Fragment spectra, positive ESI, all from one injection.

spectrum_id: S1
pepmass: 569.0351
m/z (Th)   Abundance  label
92.0495    7          C6H6N+
108.0450   14         C6H6NO+
156.0111   81
157.0148   4
285.0205   100
286.0229   10
287.0171   24
Call: Ion formula C20H19Cl2N8O4S2+; adduct and structure open. A better scan would help confirm this. Estimated probability 0.98. RT 4.2 min.

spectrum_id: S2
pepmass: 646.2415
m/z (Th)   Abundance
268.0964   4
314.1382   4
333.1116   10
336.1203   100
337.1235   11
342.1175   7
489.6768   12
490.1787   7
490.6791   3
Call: Tentative formulas, best first: C39H36NO8+ (84% of fragment height). RT 9.5 min.

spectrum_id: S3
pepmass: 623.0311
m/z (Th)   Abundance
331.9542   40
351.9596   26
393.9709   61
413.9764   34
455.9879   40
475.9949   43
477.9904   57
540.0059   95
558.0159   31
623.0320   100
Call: Not annotated. RT 17.7 min.

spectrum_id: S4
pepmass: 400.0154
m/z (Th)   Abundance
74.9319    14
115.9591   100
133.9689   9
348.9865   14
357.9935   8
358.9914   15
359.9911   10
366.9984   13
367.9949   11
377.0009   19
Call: Reads as inorganic or metal-containing ion. A better scan would help confirm this. Estimated probability 0.57. RT 23.5 min.

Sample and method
Instrument: impact II
Run type: standard
Method: positive mode, impact II
Study: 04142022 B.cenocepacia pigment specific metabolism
